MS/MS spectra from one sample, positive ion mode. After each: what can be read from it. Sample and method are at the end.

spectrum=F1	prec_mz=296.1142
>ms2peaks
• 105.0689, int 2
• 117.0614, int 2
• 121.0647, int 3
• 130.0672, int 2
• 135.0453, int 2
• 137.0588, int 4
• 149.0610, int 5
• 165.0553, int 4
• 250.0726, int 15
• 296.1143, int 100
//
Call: Losses from the precursor: C2H6O to 250.0726. It comes off at 2.9 min.

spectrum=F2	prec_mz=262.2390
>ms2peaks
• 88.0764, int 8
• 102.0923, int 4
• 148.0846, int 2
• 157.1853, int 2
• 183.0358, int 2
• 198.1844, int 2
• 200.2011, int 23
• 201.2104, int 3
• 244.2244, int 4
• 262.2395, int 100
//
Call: Ion formula C14H32NO3+; adduct and structure open. A better scan would help confirm this. It comes off at 2.9 min.

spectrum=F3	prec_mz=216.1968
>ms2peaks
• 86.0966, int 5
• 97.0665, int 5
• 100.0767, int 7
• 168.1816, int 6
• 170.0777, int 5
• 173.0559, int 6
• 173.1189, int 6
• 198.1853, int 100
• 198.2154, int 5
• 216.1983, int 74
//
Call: Best ion formula, uncertain: C12H26NO2+. It comes off at 2.9 min.

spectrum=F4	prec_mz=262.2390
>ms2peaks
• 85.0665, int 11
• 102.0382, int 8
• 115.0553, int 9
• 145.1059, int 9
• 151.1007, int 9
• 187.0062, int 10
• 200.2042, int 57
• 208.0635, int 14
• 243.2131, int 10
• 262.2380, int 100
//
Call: Ion formula C14H32NO3+; adduct and structure open. A better scan would help confirm this. It comes off at 2.9 min.

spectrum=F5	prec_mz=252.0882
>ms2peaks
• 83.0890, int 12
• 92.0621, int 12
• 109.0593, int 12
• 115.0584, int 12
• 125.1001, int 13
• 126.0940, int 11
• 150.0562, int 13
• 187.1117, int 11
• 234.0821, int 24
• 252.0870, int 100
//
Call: No confident match or formula. It comes off at 2.9 min.

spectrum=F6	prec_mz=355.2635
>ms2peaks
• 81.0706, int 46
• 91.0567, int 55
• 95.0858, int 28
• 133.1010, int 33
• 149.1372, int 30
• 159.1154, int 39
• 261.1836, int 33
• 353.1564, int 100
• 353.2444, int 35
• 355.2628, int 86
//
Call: Low-mass fragments fit 95.0858 C7H11+, 81.0706 C6H9+. It comes off at 3.0 min.

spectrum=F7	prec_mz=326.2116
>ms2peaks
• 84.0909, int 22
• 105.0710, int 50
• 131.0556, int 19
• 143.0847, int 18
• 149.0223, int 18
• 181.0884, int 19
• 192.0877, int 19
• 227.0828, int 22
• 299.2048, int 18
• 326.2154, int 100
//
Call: Low-mass fragments fit 105.0710 C8H9+. It comes off at 3.0 min.

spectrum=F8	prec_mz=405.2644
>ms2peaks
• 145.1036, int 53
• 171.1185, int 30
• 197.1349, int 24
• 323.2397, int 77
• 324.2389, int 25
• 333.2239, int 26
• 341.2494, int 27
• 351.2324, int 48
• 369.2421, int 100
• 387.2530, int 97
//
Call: Ion formula C24H37O5+; adduct and structure open. It comes off at 3.0 min.

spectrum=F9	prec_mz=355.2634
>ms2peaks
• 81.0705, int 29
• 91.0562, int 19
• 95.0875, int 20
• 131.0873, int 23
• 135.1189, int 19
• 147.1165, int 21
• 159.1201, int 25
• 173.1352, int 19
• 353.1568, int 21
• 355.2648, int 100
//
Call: Best ion formula, uncertain: C24H35O2+. It comes off at 3.1 min.

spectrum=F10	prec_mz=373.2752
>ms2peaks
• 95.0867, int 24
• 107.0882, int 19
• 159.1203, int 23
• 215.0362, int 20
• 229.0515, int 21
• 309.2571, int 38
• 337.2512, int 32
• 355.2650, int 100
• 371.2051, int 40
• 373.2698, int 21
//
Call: Ion formula C24H37O3+; adduct and structure open. It comes off at 3.1 min.

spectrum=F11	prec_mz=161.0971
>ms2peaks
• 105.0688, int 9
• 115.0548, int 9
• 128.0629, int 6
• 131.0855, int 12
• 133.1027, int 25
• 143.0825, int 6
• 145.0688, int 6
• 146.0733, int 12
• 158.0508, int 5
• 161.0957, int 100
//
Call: Losses from the precursor: CO to 133.1027, C2H6O to 115.0548. Low-mass fragments fit 133.1027 C10H13+, 115.0548 C9H7+. It comes off at 3.1 min.

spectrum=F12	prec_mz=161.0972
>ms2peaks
• 103.0551, int 12 "C8H7+ (C3H6O lost)"
• 105.0707, int 11 "C8H9+ (C3H4O lost)"
• 117.0407, int 5
• 119.0878, int 12
• 122.0728, int 5 "C8H10O+•"
• 131.0860, int 6 "C10H11+ (CH2O lost)"
• 133.1020, int 35 "C10H13+ (CO lost)"
• 135.0796, int 8
• 146.0739, int 29 "C10H10O+•"
• 161.0969, int 100 "C11H13O+ precursor"
//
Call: Best ion formula, uncertain: C11H13O+. A better scan would help confirm this. (p = 0.90). It comes off at 3.1 min.

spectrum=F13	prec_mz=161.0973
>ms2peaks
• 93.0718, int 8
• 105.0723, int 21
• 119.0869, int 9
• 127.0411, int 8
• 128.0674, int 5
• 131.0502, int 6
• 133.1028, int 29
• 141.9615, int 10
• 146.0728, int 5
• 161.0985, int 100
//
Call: Best ion formula, uncertain: C11H13O+. A better scan would help confirm this. It comes off at 3.1 min.

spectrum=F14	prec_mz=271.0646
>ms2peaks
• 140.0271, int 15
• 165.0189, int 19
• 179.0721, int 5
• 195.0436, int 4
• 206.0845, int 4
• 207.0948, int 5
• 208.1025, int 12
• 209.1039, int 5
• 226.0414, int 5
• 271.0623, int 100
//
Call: Not annotated. It comes off at 3.1 min.

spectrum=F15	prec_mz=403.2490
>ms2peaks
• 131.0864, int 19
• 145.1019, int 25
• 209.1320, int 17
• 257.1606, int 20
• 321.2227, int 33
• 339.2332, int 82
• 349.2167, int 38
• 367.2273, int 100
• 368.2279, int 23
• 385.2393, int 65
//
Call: Ion formula C24H35O5+; adduct and structure open. A better scan would help confirm this. It comes off at 3.1 min.

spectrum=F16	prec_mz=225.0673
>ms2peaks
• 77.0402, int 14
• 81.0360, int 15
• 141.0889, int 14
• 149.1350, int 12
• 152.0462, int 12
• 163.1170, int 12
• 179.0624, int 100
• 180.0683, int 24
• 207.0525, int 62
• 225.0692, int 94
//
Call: Losses from the precursor: CH2O2 to 179.0624. It comes off at 3.2 min.

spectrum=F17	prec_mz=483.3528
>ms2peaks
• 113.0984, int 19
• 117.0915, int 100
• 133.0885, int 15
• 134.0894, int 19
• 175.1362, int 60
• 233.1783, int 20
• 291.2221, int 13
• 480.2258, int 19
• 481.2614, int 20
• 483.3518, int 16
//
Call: [M+H]+ of C24H50O9; probably PPG (8), CC(O)COC(C)COC(C)COC(C)COC(C)COC(C)COC(C)COC(C)CO or a near isomer. Much of the strong signal is not assigned to this ion. It comes off at 3.2 min.

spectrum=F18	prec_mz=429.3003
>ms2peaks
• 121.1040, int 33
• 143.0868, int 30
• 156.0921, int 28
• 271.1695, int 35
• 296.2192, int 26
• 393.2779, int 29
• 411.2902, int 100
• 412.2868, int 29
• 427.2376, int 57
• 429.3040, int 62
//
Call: Best ion formula, uncertain: C27H41O4+. Possibly formed in the source. It comes off at 3.2 min.

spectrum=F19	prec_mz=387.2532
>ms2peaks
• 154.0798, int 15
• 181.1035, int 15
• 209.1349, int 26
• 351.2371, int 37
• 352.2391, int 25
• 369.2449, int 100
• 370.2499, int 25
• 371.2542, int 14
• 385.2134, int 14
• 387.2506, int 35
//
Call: Best ion formula, uncertain: C24H35O4+. It comes off at 3.2 min.

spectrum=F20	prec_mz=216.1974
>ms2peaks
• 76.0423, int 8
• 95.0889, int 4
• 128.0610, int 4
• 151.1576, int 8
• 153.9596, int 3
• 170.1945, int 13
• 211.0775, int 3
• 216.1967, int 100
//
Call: Ion formula C12H26NO2+; adduct and structure open. A better scan would help confirm this. It comes off at 3.2 min.

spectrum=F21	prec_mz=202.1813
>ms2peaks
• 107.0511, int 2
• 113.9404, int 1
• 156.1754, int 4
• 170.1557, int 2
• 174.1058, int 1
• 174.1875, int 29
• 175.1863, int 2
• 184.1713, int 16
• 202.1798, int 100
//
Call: Losses from the precursor: H2O to 184.1713, CO to 174.1875, CH2O2 to 156.1754. Low-mass fragments fit 170.1557 C10H20NO+, 156.1754 C10H22N+. It comes off at 3.2 min.

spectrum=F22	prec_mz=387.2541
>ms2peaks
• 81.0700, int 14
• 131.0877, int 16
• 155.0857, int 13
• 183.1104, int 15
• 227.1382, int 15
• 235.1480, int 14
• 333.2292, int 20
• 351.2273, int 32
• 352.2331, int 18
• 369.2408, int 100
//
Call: C24H35O4+; most likely C24H34O4 as [M+H]+. No structure assigned. It comes off at 3.2 min.

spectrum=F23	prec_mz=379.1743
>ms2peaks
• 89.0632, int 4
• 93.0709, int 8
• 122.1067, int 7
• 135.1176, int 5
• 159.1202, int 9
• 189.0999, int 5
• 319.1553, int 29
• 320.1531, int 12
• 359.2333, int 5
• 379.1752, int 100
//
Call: Best ion formula, uncertain: C18H28NaO7+. A better scan would help confirm this. It comes off at 3.2 min.

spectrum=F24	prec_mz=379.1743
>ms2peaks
• 91.0578, int 5
• 95.0865, int 4 "C7H11+"
• 133.1031, int 5
• 177.1279, int 8 "C12H17O+"
• 198.0914, int 4
• 319.1570, int 32 "C18H23O5+ (H5NaO2 lost)"
• 320.1565, int 12
• 321.1674, int 7
• 377.2447, int 4
• 379.1739, int 100 "C18H28NaO7+ precursor"
//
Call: Best ion formula, uncertain: C18H28NaO7+. (p = 0.55). It comes off at 3.3 min.

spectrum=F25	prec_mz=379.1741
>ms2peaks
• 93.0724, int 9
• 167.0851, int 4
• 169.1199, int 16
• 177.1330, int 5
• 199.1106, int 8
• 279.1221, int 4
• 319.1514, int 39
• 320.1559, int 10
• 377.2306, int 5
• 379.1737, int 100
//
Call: Best ion formula, uncertain: C18H28NaO7+. It comes off at 3.3 min.

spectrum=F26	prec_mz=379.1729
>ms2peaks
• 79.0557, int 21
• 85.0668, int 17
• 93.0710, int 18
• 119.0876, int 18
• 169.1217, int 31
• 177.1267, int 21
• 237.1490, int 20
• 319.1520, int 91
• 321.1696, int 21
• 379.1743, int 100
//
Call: Ion formula C18H28NaO7+; adduct and structure open. A better scan would help confirm this. It comes off at 3.3 min.

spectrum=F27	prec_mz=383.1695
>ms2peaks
• 93.0713, int 3 "C7H9+"
• 121.1016, int 18 "C9H13+"
• 241.1461, int 2 "C13H21O4+"
• 263.1273, int 5 "C13H20NaO4+"
• 301.1637, int 3 "C13H26NaO6+ (C4H2O2 lost)"
• 321.1689, int 13 "C16H26NaO5+ (CH2O3 lost)"
• 323.1483, int 18 "C15H24NaO6+ (C2H4O2 lost)"
• 324.1514, int 4
• 381.1906, int 36
• 383.1685, int 100 "C17H28NaO8+ precursor"
//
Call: C17H28NaO8+; most likely C17H28O8 as [M+Na]+. No structure assigned. Class: Carboxylic acids and derivatives. (p = 0.96). It comes off at 3.3 min.
Structure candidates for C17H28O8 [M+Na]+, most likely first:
  4,6,8-triacetyloxynonan-2-yl acetate, CC(=O)OC(C)CC(CC(CC(C)OC(C)=O)OC(C)=O)OC(C)=O: 25%
  [5-acetyloxy-3,3-bis(2-acetyloxyethyl)pentyl] acetate, CC(=O)OCCC(CCOC(C)=O)(CCOC(C)=O)CCOC(C)=O: 23%
  [(2R,3R,4R,5S)-3,4,5-triacetyloxynonan-2-yl] acetate, CCCCC(OC(C)=O)C(OC(C)=O)C(OC(C)=O)C(C)OC(C)=O: 8%
  something else: 44%

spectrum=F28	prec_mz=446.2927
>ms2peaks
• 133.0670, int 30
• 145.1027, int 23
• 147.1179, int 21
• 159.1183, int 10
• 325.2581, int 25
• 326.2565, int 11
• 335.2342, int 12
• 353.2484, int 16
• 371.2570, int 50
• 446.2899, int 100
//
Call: Low-mass fragments fit 159.1183 C12H15+, 147.1179 C11H15+, 145.1027 C11H13+. It comes off at 3.3 min.

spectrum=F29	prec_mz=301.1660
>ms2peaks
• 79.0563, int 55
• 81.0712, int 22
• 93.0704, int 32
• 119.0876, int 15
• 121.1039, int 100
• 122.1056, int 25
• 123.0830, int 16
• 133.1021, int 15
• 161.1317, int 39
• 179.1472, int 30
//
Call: Best ion formula, uncertain: C15H25O6+. A better scan would help confirm this. Much of the strong signal is not assigned to this ion. It comes off at 3.3 min.

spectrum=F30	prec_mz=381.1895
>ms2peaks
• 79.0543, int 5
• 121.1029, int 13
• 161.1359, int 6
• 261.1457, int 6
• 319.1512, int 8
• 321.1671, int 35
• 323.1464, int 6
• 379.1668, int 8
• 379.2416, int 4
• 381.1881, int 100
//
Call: Low-mass fragments fit 79.0543 C6H7+. It comes off at 3.3 min.

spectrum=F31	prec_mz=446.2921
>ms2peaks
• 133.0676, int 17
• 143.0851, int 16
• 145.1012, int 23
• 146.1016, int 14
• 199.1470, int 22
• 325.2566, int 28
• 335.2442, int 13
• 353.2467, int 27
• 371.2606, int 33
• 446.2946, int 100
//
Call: Best ion formula, uncertain: C26H40NO5+. It comes off at 3.3 min.

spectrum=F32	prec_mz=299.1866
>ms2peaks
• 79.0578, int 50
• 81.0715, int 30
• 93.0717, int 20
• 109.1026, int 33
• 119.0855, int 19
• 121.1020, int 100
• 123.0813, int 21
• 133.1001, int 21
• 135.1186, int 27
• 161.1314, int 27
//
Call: Best ion formula, uncertain: C16H27O5+. It comes off at 3.3 min.

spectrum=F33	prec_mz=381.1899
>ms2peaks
• 107.0865, int 8 "C8H11+"
• 109.1020, int 6 "C8H13+"
• 121.1041, int 8
• 179.1438, int 6 "C12H19O+"
• 261.1497, int 12 "C16H21O3+"
• 319.1512, int 10
• 321.1695, int 20 "C16H26NaO5+ (C2H4O2 lost)"
• 323.1463, int 9
• 379.1763, int 9
• 381.1903, int 100 "C18H30NaO7+ precursor"
//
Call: Best ion formula, uncertain: C18H30NaO7+. (p = 0.80). It comes off at 3.4 min.

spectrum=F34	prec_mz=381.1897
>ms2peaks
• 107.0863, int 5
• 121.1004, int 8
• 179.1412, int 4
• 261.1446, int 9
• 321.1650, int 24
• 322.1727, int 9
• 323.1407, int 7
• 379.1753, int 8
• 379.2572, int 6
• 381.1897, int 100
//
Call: Best ion formula, uncertain: C18H30NaO7+. It comes off at 3.4 min.

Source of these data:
Source: Homo sapiens
MS platform: maXis
Material: feces (swab extract)
Extract: 90% ethanol
Method: RP C18 LC-MS/MS positive, maXis qTOF
Dataset: AMG 500 antibiotics 09222016
MassIVE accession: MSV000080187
